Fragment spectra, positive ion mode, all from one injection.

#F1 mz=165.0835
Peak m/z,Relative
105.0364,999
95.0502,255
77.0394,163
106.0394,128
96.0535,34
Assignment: Ion formula probably C10H11O2+. What was isolated is the M+2 isotope of that ion. Observed at 6.8 min.

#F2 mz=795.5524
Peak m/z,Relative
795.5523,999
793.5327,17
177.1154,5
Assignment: Ion formula probably C39H80NaO14+. Another ion of the same compound would help confirm this. Observed at 7.2 min.

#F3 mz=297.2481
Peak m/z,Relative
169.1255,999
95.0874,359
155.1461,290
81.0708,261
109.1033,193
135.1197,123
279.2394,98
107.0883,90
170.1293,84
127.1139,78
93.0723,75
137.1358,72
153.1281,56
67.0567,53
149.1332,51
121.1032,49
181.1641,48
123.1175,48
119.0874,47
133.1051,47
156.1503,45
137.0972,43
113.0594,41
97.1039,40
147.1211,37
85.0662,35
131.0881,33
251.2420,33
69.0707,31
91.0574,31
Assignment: Small ions: 127.1139 C8H15O+, 95.0874 C7H11+, 81.0708 C6H9+. Observed at 7.0 min.

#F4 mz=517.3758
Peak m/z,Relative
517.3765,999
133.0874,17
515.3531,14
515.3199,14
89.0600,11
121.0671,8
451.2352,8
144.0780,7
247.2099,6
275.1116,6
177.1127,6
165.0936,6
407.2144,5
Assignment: Ion formula probably C26H54NaO8+. Another ion of the same compound would help confirm this. Observed at 7.1 min.

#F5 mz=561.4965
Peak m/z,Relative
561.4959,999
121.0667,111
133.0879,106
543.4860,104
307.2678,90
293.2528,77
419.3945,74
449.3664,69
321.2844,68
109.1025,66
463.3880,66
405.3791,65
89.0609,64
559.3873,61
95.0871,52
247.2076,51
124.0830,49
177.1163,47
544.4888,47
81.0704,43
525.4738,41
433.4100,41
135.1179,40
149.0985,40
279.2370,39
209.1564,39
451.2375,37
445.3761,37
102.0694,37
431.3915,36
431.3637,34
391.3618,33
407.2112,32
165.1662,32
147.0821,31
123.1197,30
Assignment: Mass differences fit H2O to 543.4860, 2 H2O to 525.4738. Small ions: 135.1179 C10H15+, 109.1025 C8H13+, 95.0871 C7H11+, 89.0609 C4H9O2+. Commonly read as 89.0609 (polyethylene glycol unit), though other structures fit. Observed at 6.9 min.

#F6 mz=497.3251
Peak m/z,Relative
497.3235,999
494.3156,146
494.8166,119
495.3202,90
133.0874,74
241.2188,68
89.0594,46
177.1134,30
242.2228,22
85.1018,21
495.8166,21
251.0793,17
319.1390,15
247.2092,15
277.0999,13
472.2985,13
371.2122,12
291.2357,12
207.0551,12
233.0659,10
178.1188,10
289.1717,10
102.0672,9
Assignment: Small ions: 89.0594 C4H9O2+, 85.1018 C6H13+. Commonly read as 89.0594 (polyethylene glycol unit), though other structures fit. Observed at 7.1 min.

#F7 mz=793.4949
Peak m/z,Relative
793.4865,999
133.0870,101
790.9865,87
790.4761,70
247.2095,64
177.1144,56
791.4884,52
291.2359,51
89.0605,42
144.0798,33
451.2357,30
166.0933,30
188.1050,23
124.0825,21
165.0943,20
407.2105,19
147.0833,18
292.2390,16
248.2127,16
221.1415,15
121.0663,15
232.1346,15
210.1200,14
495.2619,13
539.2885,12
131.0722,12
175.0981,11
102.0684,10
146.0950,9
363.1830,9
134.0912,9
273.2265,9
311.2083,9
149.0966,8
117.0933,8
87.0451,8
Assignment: Small ions: 89.0605 C4H9O2+, 87.0451 C4H7O2+. Commonly read as 89.0605 (polyethylene glycol unit), though other structures fit. Observed at 6.9 min.

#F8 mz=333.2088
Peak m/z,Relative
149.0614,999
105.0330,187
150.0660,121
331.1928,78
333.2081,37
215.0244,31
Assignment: Ranked ion formulas (unconfirmed): C20H29O4+ 0.23. Observed at 6.5 min.

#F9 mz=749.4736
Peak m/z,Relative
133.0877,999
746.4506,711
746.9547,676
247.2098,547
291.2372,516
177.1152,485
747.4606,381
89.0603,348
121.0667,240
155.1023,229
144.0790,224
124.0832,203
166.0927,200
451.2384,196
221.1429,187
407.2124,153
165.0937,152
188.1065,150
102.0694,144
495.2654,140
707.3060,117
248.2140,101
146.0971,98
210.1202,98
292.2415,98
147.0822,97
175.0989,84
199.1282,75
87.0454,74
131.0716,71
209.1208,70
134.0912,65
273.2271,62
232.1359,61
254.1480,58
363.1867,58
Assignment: Small ions: 89.0603 C4H9O2+, 87.0454 C4H7O2+. Commonly read as 89.0603 (polyethylene glycol unit), though other structures fit. Observed at 6.9 min.

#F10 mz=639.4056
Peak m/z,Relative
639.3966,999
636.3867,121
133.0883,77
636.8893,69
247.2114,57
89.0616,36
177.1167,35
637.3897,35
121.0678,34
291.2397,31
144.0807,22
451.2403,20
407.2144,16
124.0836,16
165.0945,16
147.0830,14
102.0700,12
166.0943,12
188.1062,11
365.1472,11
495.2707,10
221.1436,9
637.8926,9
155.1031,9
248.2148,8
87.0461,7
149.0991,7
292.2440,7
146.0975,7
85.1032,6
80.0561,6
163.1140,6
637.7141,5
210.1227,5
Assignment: Small ions: 89.0616 C4H9O2+, 87.0461 C4H7O2+. Commonly read as 89.0616 (polyethylene glycol unit), though other structures fit. Observed at 6.9 min.

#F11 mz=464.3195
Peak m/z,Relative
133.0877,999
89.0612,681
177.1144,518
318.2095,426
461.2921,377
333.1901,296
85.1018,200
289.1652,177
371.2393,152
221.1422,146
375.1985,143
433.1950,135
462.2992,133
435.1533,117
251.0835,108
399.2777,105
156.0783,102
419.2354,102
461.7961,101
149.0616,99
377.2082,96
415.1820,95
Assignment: Small ions: 89.0612 C4H9O2+, 85.1018 C6H13+. Commonly read as 89.0612 (polyethylene glycol unit), though other structures fit. Observed at 7.2 min.

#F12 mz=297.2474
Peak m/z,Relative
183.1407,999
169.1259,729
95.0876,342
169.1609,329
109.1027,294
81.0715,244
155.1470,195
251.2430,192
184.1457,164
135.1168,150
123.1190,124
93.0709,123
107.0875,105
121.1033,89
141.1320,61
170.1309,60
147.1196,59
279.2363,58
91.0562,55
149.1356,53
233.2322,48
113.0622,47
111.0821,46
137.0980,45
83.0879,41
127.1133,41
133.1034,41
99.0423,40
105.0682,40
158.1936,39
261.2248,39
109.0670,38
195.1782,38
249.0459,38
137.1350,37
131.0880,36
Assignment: Mass differences fit CH2O2 to 251.2430. Small ions: 169.1609 C11H21O+, 123.1190 C9H15+, 121.1033 C9H13+, 109.1027 C8H13+, 107.0875 C8H11+, 93.0709 C7H9+, 81.0715 C6H9+. Observed at 7.0 min.

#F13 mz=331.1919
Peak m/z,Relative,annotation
149.0616,999,C9H9O2+
105.0349,244,C7H5O+
150.0648,113,
163.0782,47,
119.0514,46,
331.1908,43,precursor
215.0245,32,
Assignment: Tentatively 2-(2-heptoxyethoxy)ethyl benzoate, CCCCCCCOCCOCCOC(=O)c1ccccc1 (C18H28O4, [M+Na]+). (p = 0.58). Observed at 6.5 min.
Chance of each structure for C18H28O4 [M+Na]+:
- 2-(2-heptoxyethoxy)ethyl benzoate, CCCCCCCOCCOCCOC(=O)c1ccccc1: 0.58
- none of these: 0.42

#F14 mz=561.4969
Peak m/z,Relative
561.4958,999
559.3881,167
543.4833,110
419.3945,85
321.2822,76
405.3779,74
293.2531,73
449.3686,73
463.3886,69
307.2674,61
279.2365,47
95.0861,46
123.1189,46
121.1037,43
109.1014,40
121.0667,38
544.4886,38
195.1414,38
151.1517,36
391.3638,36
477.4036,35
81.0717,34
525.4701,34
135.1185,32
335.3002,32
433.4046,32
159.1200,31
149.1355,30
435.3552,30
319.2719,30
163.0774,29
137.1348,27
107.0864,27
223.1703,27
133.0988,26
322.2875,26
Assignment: Mass differences fit H2O to 543.4833. Small ions: 135.1185 C10H15+, 123.1189 C9H15+, 107.0864 C8H11+, 81.0717 C6H9+. Observed at 6.8 min.

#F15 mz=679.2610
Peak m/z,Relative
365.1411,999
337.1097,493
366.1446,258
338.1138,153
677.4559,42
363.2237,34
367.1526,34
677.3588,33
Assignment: Ion formula probably C38H40NaO10+. Another ion of the same compound would help confirm this. (p = 0.53). Observed at 6.5 min.

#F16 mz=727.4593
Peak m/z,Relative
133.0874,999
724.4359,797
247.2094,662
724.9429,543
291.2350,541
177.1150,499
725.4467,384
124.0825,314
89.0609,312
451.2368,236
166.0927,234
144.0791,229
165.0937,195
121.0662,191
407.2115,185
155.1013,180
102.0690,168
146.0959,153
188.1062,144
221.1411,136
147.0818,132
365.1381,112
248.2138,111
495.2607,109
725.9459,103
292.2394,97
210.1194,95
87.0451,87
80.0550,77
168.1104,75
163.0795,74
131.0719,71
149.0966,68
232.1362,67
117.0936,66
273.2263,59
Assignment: Small ions: 89.0609 C4H9O2+, 87.0451 C4H7O2+. Commonly read as 89.0609 (polyethylene glycol unit), though other structures fit. Observed at 6.9 min.

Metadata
Organism: Homo sapiens
Acquired on: maXis
Preparation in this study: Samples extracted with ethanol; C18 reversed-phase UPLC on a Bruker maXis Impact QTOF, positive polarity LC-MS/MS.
Clinical group: healthy late preterm infant
Method: C18 RP-UPLC maXis Impact positive mode
Material: skin swab
MassIVE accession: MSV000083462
